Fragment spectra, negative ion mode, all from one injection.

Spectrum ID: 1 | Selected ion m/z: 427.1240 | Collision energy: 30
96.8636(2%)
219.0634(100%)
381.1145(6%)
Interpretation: C19H23O11-; most likely C18H22O9 as [M+HCOO]-. No structure assigned.
Assigned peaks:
- 219.0634 = C12H11O4-
- 381.1145 = C18H21O9- (CH2O2 lost)
Ranked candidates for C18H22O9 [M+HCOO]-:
- CCCc1cc(=O)c2c(O)cc(OC3OC(CO)C(O)C(O)C3O)cc2o1 0.12
- Urachromone A, CC(C)c1cc(=O)c2c(O)cc(OC3OC(CO)C(O)C(O)C3O)cc2o1 0.08
- something else 0.80

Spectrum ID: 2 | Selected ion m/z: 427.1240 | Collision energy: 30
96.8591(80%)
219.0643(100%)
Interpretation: C19H23O11-; most likely C18H22O9 as [M+HCOO]-. No structure assigned. This scan alone may not settle the call.
Assigned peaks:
- 219.0643 = C12H11O4-
Ranked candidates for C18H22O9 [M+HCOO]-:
- CCCc1cc(=O)c2c(O)cc(OC3OC(CO)C(O)C(O)C3O)cc2o1 0.10
- Urachromone A, CC(C)c1cc(=O)c2c(O)cc(OC3OC(CO)C(O)C(O)C3O)cc2o1 0.07
- something else 0.83

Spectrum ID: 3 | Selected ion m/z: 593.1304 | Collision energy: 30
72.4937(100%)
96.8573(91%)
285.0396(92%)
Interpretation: The ion is C30H25O13-. This scan alone may not settle the call. Much of the strong signal is not assigned to this ion.

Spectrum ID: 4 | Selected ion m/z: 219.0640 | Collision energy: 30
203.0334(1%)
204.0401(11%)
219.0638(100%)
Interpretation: C12H11O4-; most likely C12H12O4 as [M-H]-. No structure assigned.
Assigned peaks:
- 203.0334 = C11H7O4- (CH4 lost)
- 204.0401 = C11H8O4-•
- 219.0638 = precursor

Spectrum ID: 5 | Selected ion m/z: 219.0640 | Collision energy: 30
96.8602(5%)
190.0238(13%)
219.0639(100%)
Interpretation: C12H11O4-; most likely C12H12O4 as [M-H]-. No structure assigned. This scan alone may not settle the call.
Assigned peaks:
- 190.0238 = C10H6O4-•
- 219.0639 = precursor

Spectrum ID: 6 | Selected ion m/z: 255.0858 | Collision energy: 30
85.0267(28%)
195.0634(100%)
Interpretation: The ion is C12H15O6-. This scan alone may not settle the call.
Assigned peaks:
- 195.0634 = C10H11O4- (C2H4O2 lost)

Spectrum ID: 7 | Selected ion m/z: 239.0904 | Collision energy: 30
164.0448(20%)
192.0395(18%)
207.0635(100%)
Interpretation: Ion formula probably C12H15O5-.
Assigned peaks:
- 192.0395 = C10H8O4-•
- 207.0635 = C11H11O4- (CH4O lost)

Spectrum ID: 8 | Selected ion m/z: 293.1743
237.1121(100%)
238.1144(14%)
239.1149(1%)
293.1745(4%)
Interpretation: C17H25O4-; most likely C17H26O4 as [M-H]-. No structure assigned.
Assigned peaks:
- 237.1121 = C13H17O4- (C4H8 lost)
- 293.1745 = precursor

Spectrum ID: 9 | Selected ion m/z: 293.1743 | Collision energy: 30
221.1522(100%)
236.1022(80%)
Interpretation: C17H25O4-; most likely C17H26O4 as [M-H]-. No structure assigned.
Assigned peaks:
- 221.1522 = C14H21O2- (C3H4O2 lost)
- 236.1022 = C13H16O4-•

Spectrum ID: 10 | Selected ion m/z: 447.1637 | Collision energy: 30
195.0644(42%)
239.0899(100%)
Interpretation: C23H27O9-; most likely C23H28O9 as [M-H]-. No structure assigned.
Assigned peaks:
- 195.0644 = C10H11O4-
- 239.0899 = C12H15O5-

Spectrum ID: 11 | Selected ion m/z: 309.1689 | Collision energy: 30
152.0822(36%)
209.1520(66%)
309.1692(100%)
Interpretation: Ion formula probably C17H25O5-.
Assigned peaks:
- 152.0822 = C9H12O2-•
- 209.1520 = C13H21O2-
- 309.1692 = precursor

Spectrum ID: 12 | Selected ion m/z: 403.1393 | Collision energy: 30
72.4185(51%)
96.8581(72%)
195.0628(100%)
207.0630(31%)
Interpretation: The ion is C21H23O8-. This scan alone may not settle the call. Much of the strong signal is not assigned to this ion.

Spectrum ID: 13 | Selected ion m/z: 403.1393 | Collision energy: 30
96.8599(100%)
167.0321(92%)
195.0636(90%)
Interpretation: C21H23O8-; most likely C21H24O8 as [M-H]-. No structure assigned. This scan alone may not settle the call.
Assigned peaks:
- 167.0321 = C8H7O4-
- 195.0636 = C10H11O4-
Ranked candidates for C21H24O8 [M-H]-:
- COc1c(C)c(O)c(C(C)=O)c(O)c1CC1=C(O)C(C)(C)C(O)=C(C(C)=O)C1=O 0.10
- Mallotophenone, COc1c(C)c(O)c(C(C)=O)c(O)c1Cc1c(O)c(C(C)=O)c(O)c(C)c1OC 0.08
- COc1c(C)c(O)c(CC2=C(O)C(C)(C)C(=O)C(C(C)=O)=C2O)c(O)c1C(C)=O 0.07
- CCC(=O)c1c(O)cc(OC)c(CC2=C(O)C(C)(C)C(O)=C(C(C)=O)C2=O)c1O 0.05
- Albaspidin AA, CC(=O)C1=C(O)C(CC2=C(O)C(C)(C)C(=O)C(C(C)=O)=C2O)=C(O)C(C)(C)C1=O 0.05
- something else 0.65

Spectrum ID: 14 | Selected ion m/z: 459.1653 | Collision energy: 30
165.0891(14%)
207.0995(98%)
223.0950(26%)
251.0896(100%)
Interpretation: Ion formula probably C24H27O9-. This scan alone may not settle the call.
Assigned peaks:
- 207.0995 = C12H15O3-
- 223.0950 = C12H15O4-
- 251.0896 = C13H15O5-
Ranked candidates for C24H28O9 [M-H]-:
- COc1c(C)c(O)c(C(C)=O)c(O)c1Cc1c(O)c(C(C)=O)c(O)c2c1OC(C)(C)C(O)C2 0.22
- C=C(C)C(O)Cc1c(O)c(Cc2c(O)c(C(C)=O)c(O)c(C)c2OC)c(O)c(C(C)=O)c1O 0.03
- COc1c(C)c(O)c(C(C)=O)c(O)c1Cc1c(O)c2c(c(C(C)=O)c1O)OC(C)(C)C(O)C2 0.03
- something else 0.72

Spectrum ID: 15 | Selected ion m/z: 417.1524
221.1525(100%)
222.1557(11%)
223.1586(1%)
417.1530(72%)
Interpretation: Ion formula probably C22H25O8-.
Assigned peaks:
- 221.1525 = C14H21O2-
- 417.1530 = precursor
Ranked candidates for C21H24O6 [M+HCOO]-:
- arctigenin, COc1cc(CC2C(=O)OCC2Cc2ccc(OC)c(OC)c2)ccc1O 0.10
- something else 0.90

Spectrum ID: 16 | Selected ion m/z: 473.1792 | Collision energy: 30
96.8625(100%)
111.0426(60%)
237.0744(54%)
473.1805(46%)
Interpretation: Ion formula probably C25H29O9-. This scan alone may not settle the call. Much of the strong signal is not assigned to this ion.

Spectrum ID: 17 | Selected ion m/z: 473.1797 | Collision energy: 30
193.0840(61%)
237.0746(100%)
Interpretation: Ion formula probably C25H29O9-. Likely class: Benzene and substituted derivatives.
Assigned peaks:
- 193.0840 = C11H13O3-
- 237.0746 = C12H13O5-
Ranked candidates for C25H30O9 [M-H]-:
- Robustaol A, COc1c(C)c(O)c(Cc2c(O)c(C=O)c(O)c(C(=O)CC(C)C)c2O)c(O)c1C(=O)C(C)C 0.35
- something else 0.65

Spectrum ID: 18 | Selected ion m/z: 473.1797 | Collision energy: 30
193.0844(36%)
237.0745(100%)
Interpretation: Ion formula probably C25H29O9-. Likely class: Benzene and substituted derivatives.
Assigned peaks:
- 193.0844 = C11H13O3-
- 237.0745 = C12H13O5-
Ranked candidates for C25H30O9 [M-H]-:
- Robustaol A, COc1c(C)c(O)c(Cc2c(O)c(C=O)c(O)c(C(=O)CC(C)C)c2O)c(O)c1C(=O)C(C)C 0.35
- something else 0.65

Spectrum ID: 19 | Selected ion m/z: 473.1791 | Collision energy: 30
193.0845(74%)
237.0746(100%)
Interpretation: Ion formula probably C25H29O9-. Likely class: Benzene and substituted derivatives.
Assigned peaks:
- 193.0845 = C11H13O3-
- 237.0746 = C12H13O5-
Ranked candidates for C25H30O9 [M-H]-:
- Robustaol A, COc1c(C)c(O)c(Cc2c(O)c(C=O)c(O)c(C(=O)CC(C)C)c2O)c(O)c1C(=O)C(C)C 0.35
- something else 0.65

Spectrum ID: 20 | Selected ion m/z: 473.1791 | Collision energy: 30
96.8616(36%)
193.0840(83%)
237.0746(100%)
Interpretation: Tentatively Robustaol A, COc1c(C)c(O)c(Cc2c(O)c(C=O)c(O)c(C(=O)CC(C)C)c2O)c(O)c1C(=O)C(C)C (C25H30O9, [M-H]-). Likely class: Benzene and substituted derivatives.
Assigned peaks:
- 193.0840 = C11H13O3-
- 237.0746 = C12H13O5-
Ranked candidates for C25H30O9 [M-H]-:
- Robustaol A, COc1c(C)c(O)c(Cc2c(O)c(C=O)c(O)c(C(=O)CC(C)C)c2O)c(O)c1C(=O)C(C)C 0.62
- something else 0.38

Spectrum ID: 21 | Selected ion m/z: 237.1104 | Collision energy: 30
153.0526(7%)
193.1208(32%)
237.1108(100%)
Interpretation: The ion is C13H17O4-.
Assigned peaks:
- 193.1208 = C12H17O2- (CO2 lost)
- 237.1108 = precursor

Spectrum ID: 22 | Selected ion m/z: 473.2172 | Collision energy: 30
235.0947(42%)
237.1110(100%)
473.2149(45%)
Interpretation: C26H33O8-; most likely C26H34O8 as [M-H]-. No structure assigned.
Assigned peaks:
- 235.0947 = C13H15O4-
- 237.1110 = C13H17O4-
- 473.2149 = precursor

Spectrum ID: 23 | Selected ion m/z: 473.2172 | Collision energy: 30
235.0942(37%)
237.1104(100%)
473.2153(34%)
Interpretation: C26H33O8-; most likely C26H34O8 as [M-H]-. No structure assigned.
Assigned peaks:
- 235.0942 = C13H15O4-
- 237.1104 = C13H17O4-
- 473.2153 = precursor

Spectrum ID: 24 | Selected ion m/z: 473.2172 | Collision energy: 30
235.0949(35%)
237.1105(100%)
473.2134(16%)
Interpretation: C26H33O8-; most likely C26H34O8 as [M-H]-. No structure assigned.
Assigned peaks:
- 235.0949 = C13H15O4-
- 237.1105 = C13H17O4-
- 473.2134 = precursor

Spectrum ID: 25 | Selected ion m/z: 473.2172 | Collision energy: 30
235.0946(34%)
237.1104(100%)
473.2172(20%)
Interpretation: C26H33O8-; most likely C26H34O8 as [M-H]-. No structure assigned.
Assigned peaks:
- 235.0946 = C13H15O4-
- 237.1104 = C13H17O4-
- 473.2172 = precursor

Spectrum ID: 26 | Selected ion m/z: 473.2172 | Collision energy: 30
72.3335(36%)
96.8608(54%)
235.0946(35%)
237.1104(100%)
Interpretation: Ion formula probably C26H33O8-.
Assigned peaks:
- 235.0946 = C13H15O4-
- 237.1104 = C13H17O4-

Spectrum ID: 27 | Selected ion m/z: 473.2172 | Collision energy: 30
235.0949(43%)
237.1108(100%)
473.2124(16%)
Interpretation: C26H33O8-; most likely C26H34O8 as [M-H]-. No structure assigned.
Assigned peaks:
- 235.0949 = C13H15O4-
- 237.1108 = C13H17O4-
- 473.2124 = precursor

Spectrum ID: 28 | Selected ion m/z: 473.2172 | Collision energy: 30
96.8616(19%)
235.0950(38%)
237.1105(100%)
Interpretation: Ion formula probably C26H33O8-.
Assigned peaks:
- 235.0950 = C13H15O4-
- 237.1105 = C13H17O4-

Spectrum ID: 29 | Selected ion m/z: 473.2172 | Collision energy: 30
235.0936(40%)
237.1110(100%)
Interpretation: C26H33O8-; most likely C26H34O8 as [M-H]-. No structure assigned.
Assigned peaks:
- 235.0936 = C13H15O4-
- 237.1110 = C13H17O4-

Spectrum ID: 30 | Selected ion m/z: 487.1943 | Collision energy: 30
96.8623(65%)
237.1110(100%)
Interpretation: Ion formula probably C26H31O9-. This scan alone may not settle the call.
Assigned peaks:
- 237.1110 = C13H17O4-

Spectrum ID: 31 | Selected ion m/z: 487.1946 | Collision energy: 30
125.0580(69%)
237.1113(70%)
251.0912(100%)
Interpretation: Ion formula probably C26H31O9-.
Assigned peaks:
- 237.1113 = C13H17O4-
- 251.0912 = C13H15O5-

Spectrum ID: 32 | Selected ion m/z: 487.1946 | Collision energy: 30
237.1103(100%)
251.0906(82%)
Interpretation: Ion formula probably C26H31O9-. This scan alone may not settle the call.
Assigned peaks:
- 237.1103 = C13H17O4-
- 251.0906 = C13H15O5-

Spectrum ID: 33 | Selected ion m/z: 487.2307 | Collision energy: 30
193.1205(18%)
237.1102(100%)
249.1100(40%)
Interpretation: The ion is C27H35O8-.
Assigned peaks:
- 193.1205 = C12H17O2-
- 237.1102 = C13H17O4-
- 249.1100 = C14H17O4-

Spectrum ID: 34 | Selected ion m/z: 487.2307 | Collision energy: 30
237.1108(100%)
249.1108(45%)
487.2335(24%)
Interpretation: Ion formula probably C27H35O8-.
Assigned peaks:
- 237.1108 = C13H17O4-
- 249.1108 = C14H17O4-
- 487.2335 = precursor

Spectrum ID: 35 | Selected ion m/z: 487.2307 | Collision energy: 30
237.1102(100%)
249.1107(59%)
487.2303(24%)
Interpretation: Ion formula probably C27H35O8-.
Assigned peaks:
- 237.1102 = C13H17O4-
- 249.1107 = C14H17O4-
- 487.2303 = precursor

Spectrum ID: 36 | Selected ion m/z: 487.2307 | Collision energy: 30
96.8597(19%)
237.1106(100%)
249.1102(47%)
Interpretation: Ion formula probably C27H35O8-.
Assigned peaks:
- 237.1106 = C13H17O4-
- 249.1102 = C14H17O4-
